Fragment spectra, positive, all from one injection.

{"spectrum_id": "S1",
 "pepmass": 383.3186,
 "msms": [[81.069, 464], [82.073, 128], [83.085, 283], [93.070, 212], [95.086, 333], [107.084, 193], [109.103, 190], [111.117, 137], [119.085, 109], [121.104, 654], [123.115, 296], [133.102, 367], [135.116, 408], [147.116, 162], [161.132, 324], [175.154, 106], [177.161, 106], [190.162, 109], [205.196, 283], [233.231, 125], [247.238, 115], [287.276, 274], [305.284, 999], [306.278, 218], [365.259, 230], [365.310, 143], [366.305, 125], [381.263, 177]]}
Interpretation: Small ions: 161.132 C12H17+, 147.116 C11H15+, 135.116 C10H15+, 119.085 C9H11+, 111.117 C8H15+, 95.086 C7H11+, 93.070 C7H9+, 83.085 C6H11+, 81.069 C6H9+. Elutes at 7.1 min.

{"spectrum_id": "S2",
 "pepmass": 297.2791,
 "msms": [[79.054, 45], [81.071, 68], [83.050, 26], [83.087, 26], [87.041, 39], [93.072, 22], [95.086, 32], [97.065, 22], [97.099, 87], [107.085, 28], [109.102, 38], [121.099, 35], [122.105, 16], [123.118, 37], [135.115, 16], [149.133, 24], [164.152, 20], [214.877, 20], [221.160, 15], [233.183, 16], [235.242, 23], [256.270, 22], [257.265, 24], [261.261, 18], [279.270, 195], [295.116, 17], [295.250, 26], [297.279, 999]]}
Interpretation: Ion C19H37O2+, likely [M+H]+ of C19H36O2; structure open. Elutes at 7.1 min.

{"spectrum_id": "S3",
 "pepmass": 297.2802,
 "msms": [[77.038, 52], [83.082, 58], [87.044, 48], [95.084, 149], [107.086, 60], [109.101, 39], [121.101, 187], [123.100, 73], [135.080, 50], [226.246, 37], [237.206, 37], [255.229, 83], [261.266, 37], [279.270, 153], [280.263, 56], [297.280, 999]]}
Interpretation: Ion C19H37O2+, likely [M+H]+ of C19H36O2; structure open. Elutes at 7.1 min.

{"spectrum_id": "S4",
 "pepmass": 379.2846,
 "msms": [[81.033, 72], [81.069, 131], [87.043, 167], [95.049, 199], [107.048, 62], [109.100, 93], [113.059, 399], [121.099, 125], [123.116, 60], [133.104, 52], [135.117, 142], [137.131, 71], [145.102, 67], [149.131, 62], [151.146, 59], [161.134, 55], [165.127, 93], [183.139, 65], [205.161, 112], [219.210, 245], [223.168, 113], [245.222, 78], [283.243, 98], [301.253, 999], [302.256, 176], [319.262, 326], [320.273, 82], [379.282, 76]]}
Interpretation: [M+H]+ of C23H38O4; a weak lead is Persenone A, CCCCCC=CCC=CCCCCCC=CC(=O)CC(O)COC(C)=O or something close to it. Elutes at 7.1 min.
Fragment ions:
  m/z 379.282 precursor
  m/z 319.262 C21H35O2+ (loss of C2H4O2)
  m/z 301.253 C21H33O+ (loss of C2H6O3)
  m/z 283.243 C21H31+ (loss of C2H8O4)
  m/z 223.168 C14H23O2+
  m/z 219.210 C16H27+
  m/z 165.127 C11H17O+
  m/z 135.117 C10H15+
  m/z 123.116 C9H15+
  m/z 113.059 C6H9O2+
  m/z 109.100 C8H13+
  m/z 95.049 C6H7O+
  m/z 87.043 C4H7O2+
  m/z 81.069 C6H9+
  m/z 81.033 C5H5O+
Candidates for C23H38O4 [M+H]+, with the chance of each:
  Persenone A, CCCCCC=CCC=CCCCCCC=CC(=O)CC(O)COC(C)=O: 0.51
  not listed: 0.49

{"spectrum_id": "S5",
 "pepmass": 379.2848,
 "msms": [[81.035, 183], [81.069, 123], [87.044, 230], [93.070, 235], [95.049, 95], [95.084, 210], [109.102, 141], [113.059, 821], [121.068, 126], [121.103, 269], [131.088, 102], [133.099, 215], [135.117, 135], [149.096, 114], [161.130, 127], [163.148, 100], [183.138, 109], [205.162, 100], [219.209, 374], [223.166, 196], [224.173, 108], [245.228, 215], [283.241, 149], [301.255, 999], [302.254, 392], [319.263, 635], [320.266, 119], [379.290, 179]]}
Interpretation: The ion is C23H39O4+. This scan alone may not settle the call. Elutes at 7.2 min.

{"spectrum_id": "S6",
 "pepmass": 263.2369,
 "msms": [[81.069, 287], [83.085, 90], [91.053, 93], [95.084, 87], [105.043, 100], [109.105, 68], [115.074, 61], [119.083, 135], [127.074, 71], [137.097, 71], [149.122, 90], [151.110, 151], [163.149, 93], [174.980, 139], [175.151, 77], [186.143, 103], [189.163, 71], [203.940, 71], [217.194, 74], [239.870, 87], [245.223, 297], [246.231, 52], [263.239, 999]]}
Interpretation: Losses from the precursor: C2H6O to 217.194. Small ions: 83.085 C6H11+, 81.069 C6H9+. Elutes at 7.3 min.

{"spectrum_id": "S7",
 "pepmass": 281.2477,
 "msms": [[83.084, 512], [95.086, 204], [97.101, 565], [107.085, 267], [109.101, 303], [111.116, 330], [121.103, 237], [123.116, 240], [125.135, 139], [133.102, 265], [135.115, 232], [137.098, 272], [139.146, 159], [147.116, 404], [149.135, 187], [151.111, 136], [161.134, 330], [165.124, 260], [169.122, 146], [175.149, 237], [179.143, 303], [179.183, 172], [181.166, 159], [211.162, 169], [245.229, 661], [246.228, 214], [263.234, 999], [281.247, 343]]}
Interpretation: The ion is C18H33O2+. This scan alone may not settle the call. Elutes at 7.3 min.

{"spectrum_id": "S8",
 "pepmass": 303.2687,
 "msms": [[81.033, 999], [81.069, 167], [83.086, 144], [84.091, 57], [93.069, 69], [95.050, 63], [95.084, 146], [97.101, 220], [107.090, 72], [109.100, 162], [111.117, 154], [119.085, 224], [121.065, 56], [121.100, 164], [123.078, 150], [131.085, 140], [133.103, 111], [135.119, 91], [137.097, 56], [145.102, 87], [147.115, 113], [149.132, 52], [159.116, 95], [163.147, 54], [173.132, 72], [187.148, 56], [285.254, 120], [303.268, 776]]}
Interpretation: Tentative composition C21H35O+. Elutes at 7.3 min.
Fragment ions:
  m/z 303.268 precursor
  m/z 187.148 C14H19+
  m/z 173.132 C13H17+
  m/z 163.147 C12H19+
  m/z 159.116 C12H15+
  m/z 149.132 C11H17+
  m/z 145.102 C11H13+
  m/z 137.097 C9H13O+
  m/z 131.085 C10H11+
  m/z 121.100 C9H13+
  m/z 121.065 C8H9O+
  m/z 119.085 C9H11+
  m/z 111.117 C8H15+
  m/z 109.100 C8H13+
  m/z 97.101 C7H13+
  m/z 95.050 C6H7O+
  m/z 93.069 C7H9+
  m/z 83.086 C6H11+
  m/z 81.069 C6H9+
  m/z 81.033 C5H5O+
Candidates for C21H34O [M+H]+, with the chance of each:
  2-[(8Z,11Z)-heptadeca-8,11-dienyl]furan, CCCCCC=CCC=CCCCCCCCc1ccco1: 0.26
  3-[(3E,7E)-4,8-dimethylpentadeca-3,7-dienyl]furan, CCCCCCCC(C)=CCCC(C)=CCCc1ccoc1: 0.08
  not listed: 0.66

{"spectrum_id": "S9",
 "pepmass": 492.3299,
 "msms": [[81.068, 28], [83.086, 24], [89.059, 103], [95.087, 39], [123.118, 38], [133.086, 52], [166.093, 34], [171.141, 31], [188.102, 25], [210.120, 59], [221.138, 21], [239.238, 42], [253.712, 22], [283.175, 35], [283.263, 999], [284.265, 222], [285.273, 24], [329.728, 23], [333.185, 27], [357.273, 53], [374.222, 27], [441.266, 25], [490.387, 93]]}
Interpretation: Tentative composition C28H46NO6+. This scan alone may not settle the call. Elutes at 7.3 min.
Fragment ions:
  m/z 283.263 C18H35O2+
  m/z 239.238 C16H31O+

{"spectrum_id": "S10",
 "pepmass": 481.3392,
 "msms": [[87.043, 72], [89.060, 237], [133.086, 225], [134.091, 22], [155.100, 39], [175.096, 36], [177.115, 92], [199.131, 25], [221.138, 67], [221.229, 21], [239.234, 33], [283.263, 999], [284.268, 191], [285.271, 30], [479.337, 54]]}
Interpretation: Small ions: 133.086 C6H13O3+, 89.060 C4H9O2+. Possible markers: 133.086 (polyethylene glycol unit), 89.060 (polyethylene glycol unit). Elutes at 7.3 min.

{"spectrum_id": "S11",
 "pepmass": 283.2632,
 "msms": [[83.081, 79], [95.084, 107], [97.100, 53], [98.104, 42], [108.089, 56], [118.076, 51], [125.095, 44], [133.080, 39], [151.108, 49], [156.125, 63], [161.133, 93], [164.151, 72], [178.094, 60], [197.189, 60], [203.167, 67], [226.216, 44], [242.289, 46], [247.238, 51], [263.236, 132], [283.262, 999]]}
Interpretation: Ion C18H35O2+, likely [M+H]+ of C18H34O2; structure open. Elutes at 7.3 min.

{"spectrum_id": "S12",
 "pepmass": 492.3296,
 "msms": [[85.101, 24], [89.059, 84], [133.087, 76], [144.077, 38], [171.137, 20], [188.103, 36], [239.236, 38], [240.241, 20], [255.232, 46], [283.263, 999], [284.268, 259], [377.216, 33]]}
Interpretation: Tentative composition C28H46NO6+. This scan alone may not settle the call. Elutes at 7.3 min.
Fragment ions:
  m/z 283.263 C18H35O2+
  m/z 255.232 C16H31O2+

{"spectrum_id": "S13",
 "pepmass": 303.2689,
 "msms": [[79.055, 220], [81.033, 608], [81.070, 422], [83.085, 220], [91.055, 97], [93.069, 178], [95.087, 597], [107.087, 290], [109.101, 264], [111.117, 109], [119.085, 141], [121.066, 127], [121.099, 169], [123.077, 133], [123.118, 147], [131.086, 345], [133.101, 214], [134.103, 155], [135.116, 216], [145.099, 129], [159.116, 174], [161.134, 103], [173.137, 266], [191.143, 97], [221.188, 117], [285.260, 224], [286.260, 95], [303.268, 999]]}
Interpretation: Small ions: 159.116 C12H15+, 135.116 C10H15+, 133.101 C10H13+, 131.086 C10H11+, 123.118 C9H15+, 119.085 C9H11+, 111.117 C8H15+, 109.101 C8H13+, 93.069 C7H9+, 91.055 C7H7+, 83.085 C6H11+, 81.070 C6H9+, 79.055 C6H7+. Possible markers: 91.055 (benzyl or tropylium). Elutes at 7.3 min.

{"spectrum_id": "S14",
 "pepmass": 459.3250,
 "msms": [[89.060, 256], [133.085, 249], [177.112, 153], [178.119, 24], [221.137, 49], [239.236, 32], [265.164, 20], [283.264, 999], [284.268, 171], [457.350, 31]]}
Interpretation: Tentative composition C30H44NaO2+. This ion alone may not settle the call. Elutes at 7.4 min.
Fragment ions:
  m/z 283.264 C18H35O2+

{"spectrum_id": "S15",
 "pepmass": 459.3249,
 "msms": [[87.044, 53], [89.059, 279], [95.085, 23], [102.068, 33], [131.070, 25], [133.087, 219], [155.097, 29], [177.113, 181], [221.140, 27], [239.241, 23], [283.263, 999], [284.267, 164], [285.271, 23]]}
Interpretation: Small ions: 133.087 C6H13O3+, 89.059 C4H9O2+, 87.044 C4H7O2+. Possible markers: 133.087 (polyethylene glycol unit), 89.059 (polyethylene glycol unit). Elutes at 7.4 min.

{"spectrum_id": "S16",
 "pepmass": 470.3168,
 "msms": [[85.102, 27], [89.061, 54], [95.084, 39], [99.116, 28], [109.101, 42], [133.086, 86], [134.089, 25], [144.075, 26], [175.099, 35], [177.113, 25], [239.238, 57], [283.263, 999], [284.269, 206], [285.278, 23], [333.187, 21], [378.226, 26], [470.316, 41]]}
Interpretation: Small ions: 133.086 C6H13O3+, 89.061 C4H9O2+. Elutes at 7.4 min.

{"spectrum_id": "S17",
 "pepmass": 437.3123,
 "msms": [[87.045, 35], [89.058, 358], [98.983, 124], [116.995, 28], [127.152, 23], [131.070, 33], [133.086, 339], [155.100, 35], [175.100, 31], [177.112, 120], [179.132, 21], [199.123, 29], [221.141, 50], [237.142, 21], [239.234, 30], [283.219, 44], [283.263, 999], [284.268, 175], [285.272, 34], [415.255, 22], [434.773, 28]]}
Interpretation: Tentative composition C22H45O8+. This scan alone may not settle the call. Elutes at 7.4 min.
Fragment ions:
  m/z 283.263 C18H35O2+
  m/z 177.112 C8H17O4+
  m/z 133.086 C6H13O3+

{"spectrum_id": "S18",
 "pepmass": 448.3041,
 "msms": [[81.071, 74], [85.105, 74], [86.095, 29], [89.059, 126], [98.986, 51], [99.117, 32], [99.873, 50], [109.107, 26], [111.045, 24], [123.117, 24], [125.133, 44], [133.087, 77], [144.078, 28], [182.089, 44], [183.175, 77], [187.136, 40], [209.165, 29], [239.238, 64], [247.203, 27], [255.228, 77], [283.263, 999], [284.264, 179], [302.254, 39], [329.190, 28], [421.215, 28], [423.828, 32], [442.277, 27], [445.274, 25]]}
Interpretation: The ion is C26H42NO5+. This scan alone may not settle the call. Elutes at 7.4 min.
Fragment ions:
  m/z 283.263 C18H35O2+
  m/z 239.238 C16H31O+
  m/z 81.071 C6H9+

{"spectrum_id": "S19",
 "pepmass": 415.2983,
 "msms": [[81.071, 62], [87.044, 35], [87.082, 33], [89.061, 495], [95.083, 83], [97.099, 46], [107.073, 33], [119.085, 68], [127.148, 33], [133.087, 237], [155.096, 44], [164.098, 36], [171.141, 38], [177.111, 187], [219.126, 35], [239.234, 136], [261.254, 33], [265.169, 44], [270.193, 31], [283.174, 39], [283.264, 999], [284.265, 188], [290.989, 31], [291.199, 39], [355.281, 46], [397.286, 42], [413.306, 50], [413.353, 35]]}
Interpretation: Small ions: 133.087 C6H13O3+, 119.085 C9H11+. Possible markers: 133.087 (polyethylene glycol unit). Elutes at 7.4 min.

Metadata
Source: Homo sapiens
Instrument: maXis impact HD
Extract: 90% ethanol-water
Material: stool (fecal swab)
Method: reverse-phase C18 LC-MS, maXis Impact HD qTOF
Data set: American Gut Phase 1 - Metabolomics
Repository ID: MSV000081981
